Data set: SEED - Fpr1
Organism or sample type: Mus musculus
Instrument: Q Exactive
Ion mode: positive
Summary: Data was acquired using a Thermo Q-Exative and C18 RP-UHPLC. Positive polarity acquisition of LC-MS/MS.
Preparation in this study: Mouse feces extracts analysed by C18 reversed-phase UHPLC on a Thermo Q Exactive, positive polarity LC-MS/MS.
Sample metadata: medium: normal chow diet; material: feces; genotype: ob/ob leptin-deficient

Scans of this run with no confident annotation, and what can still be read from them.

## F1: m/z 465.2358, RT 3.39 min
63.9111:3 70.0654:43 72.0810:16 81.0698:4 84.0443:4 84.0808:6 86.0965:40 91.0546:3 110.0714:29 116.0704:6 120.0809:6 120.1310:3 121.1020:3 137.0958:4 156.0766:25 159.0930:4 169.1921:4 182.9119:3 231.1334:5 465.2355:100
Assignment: Fragments with one fitting formula: 156.0766 C6H10N3O2+, 120.0809 C8H10N+, 116.0704 C5H10NO2+, 110.0714 C5H8N3+, 91.0546 C7H7+, 86.0965 C5H12N+, 84.0808 C5H10N+, 84.0443 C4H6NO+, 81.0698 C6H9+, 72.0810 C4H10N+, 70.0654 C4H8N+. Often a marker: 110.0714 (histidine immonium), 86.0965 (leucine or isoleucine immonium), 70.0654 (proline immonium); isomers are possible.

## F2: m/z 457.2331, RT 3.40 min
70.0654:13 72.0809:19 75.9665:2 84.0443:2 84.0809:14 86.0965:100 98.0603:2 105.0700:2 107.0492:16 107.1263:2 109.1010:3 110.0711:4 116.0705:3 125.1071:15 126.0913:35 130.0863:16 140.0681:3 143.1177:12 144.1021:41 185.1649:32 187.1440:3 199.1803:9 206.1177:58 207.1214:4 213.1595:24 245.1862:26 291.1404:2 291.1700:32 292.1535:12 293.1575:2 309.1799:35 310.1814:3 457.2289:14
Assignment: Ranked ion formulas (unconfirmed): C25H33N2O6+ (96% of fragment height). If C25H33N2O6+: main product ions: 309.1799 C16H25N2O4+, 292.1535 C16H22NO4+, 291.1700 C16H23N2O3+, 245.1862 C12H25N2O3+, 213.1595 C11H21N2O2+, 206.1177 C12H16NO2+, 199.1803 C11H23N2O+, 185.1649 C10H21N2O+, 144.1021 C7H14NO2+, 143.1177 C7H15N2O+, 130.0863 C6H12NO2+, 126.0913 C7H12NO+, 125.1071 C7H13N2+, 107.0492 C7H7O+, 86.0965 C5H12N+, 84.0809 C5H10N+, 72.0809 C4H10N+, 70.0654 C4H8N+.

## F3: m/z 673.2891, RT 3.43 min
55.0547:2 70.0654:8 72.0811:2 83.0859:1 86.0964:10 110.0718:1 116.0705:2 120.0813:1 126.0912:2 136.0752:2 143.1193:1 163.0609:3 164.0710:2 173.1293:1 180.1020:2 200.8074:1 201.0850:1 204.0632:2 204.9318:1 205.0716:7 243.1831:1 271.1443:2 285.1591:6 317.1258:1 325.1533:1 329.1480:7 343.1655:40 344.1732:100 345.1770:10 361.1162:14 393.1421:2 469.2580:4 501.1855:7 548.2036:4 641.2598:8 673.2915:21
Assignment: Fragments with one fitting formula: 86.0964 C5H12N+, 70.0654 C4H8N+.

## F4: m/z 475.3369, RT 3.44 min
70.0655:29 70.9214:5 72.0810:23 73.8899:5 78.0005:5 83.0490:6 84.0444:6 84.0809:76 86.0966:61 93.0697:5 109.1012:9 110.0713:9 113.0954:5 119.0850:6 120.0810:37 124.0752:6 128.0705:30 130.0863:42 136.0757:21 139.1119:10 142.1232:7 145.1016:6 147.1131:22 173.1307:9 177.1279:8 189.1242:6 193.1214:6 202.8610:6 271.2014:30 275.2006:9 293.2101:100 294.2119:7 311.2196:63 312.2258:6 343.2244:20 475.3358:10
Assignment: Ion formula probably C24H47N2O7+. Estimated probability 0.59.
Annotated peaks: 70.0655 C4H8N+ | 72.0810 C4H10N+ | 83.0490 C5H7O+ | 84.0444 C4H6NO+ | 84.0809 C5H10N+ | 86.0966 C5H12N+ | 93.0697 C7H9+ | 109.1012 C8H13+ | 113.0954 C7H13O+ | 119.0850 C9H11+ | 120.0810 C8H10N+ | 124.0752 C7H10NO+ | 128.0705 C6H10NO2+ | 130.0863 C6H12NO2+ | 136.0757 C8H10NO+ | 139.1119 C9H15O+ | 142.1232 C8H16NO+ | 145.1016 C11H13+ | 147.1131 C6H15N2O2+ | 177.1279 C12H17O+ | 189.1242 C8H17N2O3+ | 193.1214 C12H17O2+ | 271.2014 C14H27N2O3+ | 475.3358 C24H47N2O7+ (precursor)

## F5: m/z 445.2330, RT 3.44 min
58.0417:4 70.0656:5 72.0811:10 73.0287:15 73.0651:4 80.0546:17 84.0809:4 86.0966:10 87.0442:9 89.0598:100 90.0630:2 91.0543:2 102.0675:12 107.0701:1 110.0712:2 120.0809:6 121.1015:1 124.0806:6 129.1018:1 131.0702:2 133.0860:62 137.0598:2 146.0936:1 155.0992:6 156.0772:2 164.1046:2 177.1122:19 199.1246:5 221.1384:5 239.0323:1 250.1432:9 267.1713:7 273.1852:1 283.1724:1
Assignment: Tentatively JBIR-94, COc1cc(CCC(=O)NCCCCNC(=O)CCc2ccc(O)c(OC)c2)ccc1O or a related isomer (C24H32N2O6, [M+H]+). Estimated probability 0.51.
Structure candidates for C24H32N2O6 [M+H]+, most likely first: JBIR-94, COc1cc(CCC(=O)NCCCCNC(=O)CCc2ccc(O)c(OC)c2)ccc1O, p=41% | COc1ccc(CCC(=O)NCCCCNC(=O)CCc2ccc(OC)c(O)c2)cc1O (in silico), p=3% | none of these, p=56%
Annotated peaks: 70.0656 C4H8N+ | 72.0811 C4H10N+ | 73.0287 C3H5O2+ | 86.0966 C5H12N+ | 87.0442 C4H7O2+ | 120.0809 C8H10N+ | 250.1432 C14H20NO3+ | 267.1713 C14H23N2O3+

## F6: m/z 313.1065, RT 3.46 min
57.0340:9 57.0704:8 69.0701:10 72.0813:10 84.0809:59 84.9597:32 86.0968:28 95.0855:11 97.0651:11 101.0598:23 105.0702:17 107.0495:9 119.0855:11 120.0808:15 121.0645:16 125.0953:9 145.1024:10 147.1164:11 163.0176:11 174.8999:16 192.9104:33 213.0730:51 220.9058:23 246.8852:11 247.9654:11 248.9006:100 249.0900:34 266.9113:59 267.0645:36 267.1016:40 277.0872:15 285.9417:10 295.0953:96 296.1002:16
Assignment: Mass differences fit H2O to 295.0953, CH2O2 to 267.1016, C2H6O to 267.0645, CH2O2 + H2O to 249.0900. Fragments with one fitting formula: 120.0808 C8H10N+, 119.0855 C9H11+, 107.0495 C7H7O+, 105.0702 C8H9+, 101.0598 C5H9O2+, 97.0651 C6H9O+, 95.0855 C7H11+, 86.0968 C5H12N+, 84.0809 C5H10N+, 72.0813 C4H10N+, 69.0701 C5H9+, 57.0704 C4H9+, 57.0340 C3H5O+. Often a marker: 86.0968 (leucine or isoleucine immonium), 84.0809 (lysine or pipecolate immonium); isomers are possible.

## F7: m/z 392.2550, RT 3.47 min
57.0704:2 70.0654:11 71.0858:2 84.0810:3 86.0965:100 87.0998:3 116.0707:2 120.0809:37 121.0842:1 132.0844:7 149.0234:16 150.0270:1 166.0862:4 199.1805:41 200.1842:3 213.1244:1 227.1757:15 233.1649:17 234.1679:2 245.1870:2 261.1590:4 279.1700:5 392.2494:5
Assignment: Tentatively Leu-Ile-Phe, CCC(C)C(NC(=O)C(N)CC(C)C)C(=O)NC(Cc1ccccc1)C(=O)O or a related isomer (C21H33N3O4, [M+H]+). Class: Polypeptides. Estimated probability 0.52.
Structure candidates for C21H33N3O4 [M+H]+, most likely first: Leu-Leu-Phe, CC(C)CC(N)C(=O)NC(CC(C)C)C(=O)NC(Cc1ccccc1)C(=O)O, p=14% | Ile-Leu-Phe, CCC(C)C(N)C(=O)NC(CC(C)C)C(=O)NC(Cc1ccccc1)C(=O)O, p=5% | Ile-Ile-Phe, CCC(C)C(N)C(=O)NC(C(=O)NC(Cc1ccccc1)C(=O)O)C(C)CC, p=4% | Leu-Ile-Phe, CCC(C)C(NC(=O)C(N)CC(C)C)C(=O)NC(Cc1ccccc1)C(=O)O, p=3% | none of these, p=74%
Annotated peaks: 70.0654 C4H8N+ | 86.0965 C5H12N+ | 120.0809 C8H10N+ | 149.0234 C8H5O3+ | 166.0862 C9H12NO2+ | 199.1805 C11H23N2O+ | 227.1757 C12H23N2O2+ | 233.1649 C14H21N2O+ | 261.1590 C15H21N2O2+ | 279.1700 C15H23N2O3+

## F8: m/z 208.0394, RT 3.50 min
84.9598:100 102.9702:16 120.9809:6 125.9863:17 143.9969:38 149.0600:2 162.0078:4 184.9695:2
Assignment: Likely calcium adduct ion: CaC7H10N3O2+. Estimated probability 0.80.

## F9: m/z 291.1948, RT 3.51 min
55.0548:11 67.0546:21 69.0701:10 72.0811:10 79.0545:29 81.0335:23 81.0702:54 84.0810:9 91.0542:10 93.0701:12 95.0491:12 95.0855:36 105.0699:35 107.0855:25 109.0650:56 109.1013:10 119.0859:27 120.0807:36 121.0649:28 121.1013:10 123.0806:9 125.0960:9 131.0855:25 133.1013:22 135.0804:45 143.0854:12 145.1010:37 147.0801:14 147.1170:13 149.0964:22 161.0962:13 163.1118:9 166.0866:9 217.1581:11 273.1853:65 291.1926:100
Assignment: Mass differences fit H2O to 273.1853. Fragments with one fitting formula: 163.1118 C11H15O+, 149.0964 C10H13O+, 147.1170 C11H15+, 145.1010 C11H13+, 143.0854 C11H11+, 135.0804 C9H11O+, 133.1013 C10H13+, 131.0855 C10H11+, 125.0960 C8H13O+, 123.0806 C8H11O+, 121.1013 C9H13+, 121.0649 C8H9O+, 119.0859 C9H11+, 109.1013 C8H13+, 109.0650 C7H9O+, 107.0855 C8H11+, 105.0699 C8H9+, 95.0855 C7H11+, 95.0491 C6H7O+, 93.0701 C7H9+, 91.0542 C7H7+, 84.0810 C5H10N+, 81.0702 C6H9+, 81.0335 C5H5O+, 79.0545 C6H7+, 72.0811 C4H10N+, 69.0701 C5H9+, 67.0546 C5H7+, 55.0548 C4H7+. Often a marker: 91.0542 (benzyl or tropylium); isomers are possible.

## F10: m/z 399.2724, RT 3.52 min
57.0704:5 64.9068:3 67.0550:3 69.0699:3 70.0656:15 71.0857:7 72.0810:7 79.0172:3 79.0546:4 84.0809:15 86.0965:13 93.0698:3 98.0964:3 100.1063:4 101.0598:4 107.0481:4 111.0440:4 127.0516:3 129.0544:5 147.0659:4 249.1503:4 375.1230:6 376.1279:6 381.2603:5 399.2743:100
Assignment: Fragments with one fitting formula: 129.0544 C6H9O3+, 111.0440 C6H7O2+, 101.0598 C5H9O2+, 98.0964 C6H12N+, 93.0698 C7H9+, 86.0965 C5H12N+, 84.0809 C5H10N+, 79.0546 C6H7+, 79.0172 C5H3O+, 72.0810 C4H10N+, 71.0857 C5H11+, 70.0656 C4H8N+, 69.0699 C5H9+, 57.0704 C4H9+. Often a marker: 86.0965 (leucine or isoleucine immonium), 84.0809 (lysine or pipecolate immonium), 70.0656 (proline immonium); isomers are possible.

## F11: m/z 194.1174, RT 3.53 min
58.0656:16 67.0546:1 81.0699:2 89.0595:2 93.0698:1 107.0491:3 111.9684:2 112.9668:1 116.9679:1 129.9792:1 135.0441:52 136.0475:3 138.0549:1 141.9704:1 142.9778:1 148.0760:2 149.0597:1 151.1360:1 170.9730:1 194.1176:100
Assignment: [M]+ of C11H16NO2; best candidate, uncertain: (4-carboxyphenyl)methyl-trimethylazanium, C[N+](C)(C)Cc1ccc(C(=O)O)cc1. Estimated probability 0.57.
Structure candidates for C11H16NO2 [M]+, most likely first: (4-carboxyphenyl)methyl-trimethylazanium, C[N+](C)(C)Cc1ccc(C(=O)O)cc1, p=57% | (3-carboxyphenyl)methyl-trimethylazanium, C[N+](C)(C)Cc1cccc(C(=O)O)c1, p=6% | none of these, p=37%
Annotated peaks: 58.0656 C3H8N+ | 81.0699 C6H9+ | 107.0491 C7H7O+ loss of C4H9NO | 135.0441 C8H7O2+ loss of C3H9N | 194.1176 C11H16NO2+ (precursor)

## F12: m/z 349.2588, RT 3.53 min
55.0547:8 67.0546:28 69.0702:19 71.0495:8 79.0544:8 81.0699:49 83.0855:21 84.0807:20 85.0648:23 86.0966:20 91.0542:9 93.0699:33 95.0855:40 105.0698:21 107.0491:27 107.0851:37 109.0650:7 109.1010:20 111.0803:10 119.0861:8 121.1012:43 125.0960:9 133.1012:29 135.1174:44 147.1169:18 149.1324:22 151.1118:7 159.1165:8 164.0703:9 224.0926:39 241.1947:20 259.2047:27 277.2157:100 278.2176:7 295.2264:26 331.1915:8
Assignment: Mass differences fit 3 H2O to 295.2264. Fragments with one fitting formula: 149.1324 C11H17+, 147.1169 C11H15+, 135.1174 C10H15+, 133.1012 C10H13+, 125.0960 C8H13O+, 121.1012 C9H13+, 119.0861 C9H11+, 111.0803 C7H11O+, 109.1010 C8H13+, 109.0650 C7H9O+, 107.0851 C8H11+, 107.0491 C7H7O+, 105.0698 C8H9+, 95.0855 C7H11+, 93.0699 C7H9+, 91.0542 C7H7+, 86.0966 C5H12N+, 85.0648 C5H9O+, 84.0807 C5H10N+, 83.0855 C6H11+, 81.0699 C6H9+, 79.0544 C6H7+, 71.0495 C4H7O+, 69.0702 C5H9+, 67.0546 C5H7+, 55.0547 C4H7+. Often a marker: 86.0966 (leucine or isoleucine immonium), 84.0807 (lysine or pipecolate immonium); isomers are possible.

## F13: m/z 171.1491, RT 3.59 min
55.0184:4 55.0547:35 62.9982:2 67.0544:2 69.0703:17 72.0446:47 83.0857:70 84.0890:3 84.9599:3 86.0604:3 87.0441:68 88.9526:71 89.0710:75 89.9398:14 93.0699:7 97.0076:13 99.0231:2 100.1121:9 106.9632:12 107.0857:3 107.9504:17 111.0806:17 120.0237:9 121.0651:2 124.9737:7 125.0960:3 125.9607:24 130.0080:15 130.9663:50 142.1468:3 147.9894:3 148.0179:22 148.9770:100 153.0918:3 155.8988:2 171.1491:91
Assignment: Ion formula C9H19N2O+; adduct and structure open. Some main peaks are unassigned, so the spectrum may be mixed.

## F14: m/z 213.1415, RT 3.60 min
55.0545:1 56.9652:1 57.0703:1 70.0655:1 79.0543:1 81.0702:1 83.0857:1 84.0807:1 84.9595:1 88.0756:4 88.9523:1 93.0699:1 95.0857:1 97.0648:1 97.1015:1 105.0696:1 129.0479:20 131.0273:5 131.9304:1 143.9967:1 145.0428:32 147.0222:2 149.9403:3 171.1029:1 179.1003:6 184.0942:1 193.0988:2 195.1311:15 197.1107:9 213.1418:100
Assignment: Mass differences fit H2O to 195.1311.

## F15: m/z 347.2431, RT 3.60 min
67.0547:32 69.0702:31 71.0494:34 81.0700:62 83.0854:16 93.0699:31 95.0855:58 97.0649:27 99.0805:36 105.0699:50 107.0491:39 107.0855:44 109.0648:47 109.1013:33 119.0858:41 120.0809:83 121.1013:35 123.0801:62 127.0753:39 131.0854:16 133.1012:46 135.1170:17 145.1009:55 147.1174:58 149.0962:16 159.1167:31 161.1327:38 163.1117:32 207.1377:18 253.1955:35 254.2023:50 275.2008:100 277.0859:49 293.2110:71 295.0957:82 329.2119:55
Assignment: Mass differences fit 3 H2O to 293.2110. Fragments with one fitting formula: 147.1174 C11H15+, 145.1009 C11H13+, 135.1170 C10H15+, 133.1012 C10H13+, 131.0854 C10H11+, 127.0753 C7H11O2+, 121.1013 C9H13+, 120.0809 C8H10N+, 119.0858 C9H11+, 109.1013 C8H13+, 109.0648 C7H9O+, 107.0855 C8H11+, 107.0491 C7H7O+, 105.0699 C8H9+, 99.0805 C6H11O+, 97.0649 C6H9O+, 95.0855 C7H11+, 93.0699 C7H9+, 83.0854 C6H11+, 81.0700 C6H9+, 71.0494 C4H7O+, 69.0702 C5H9+, 67.0547 C5H7+. Often a marker: 120.0809 (phenylalanine immonium); isomers are possible.
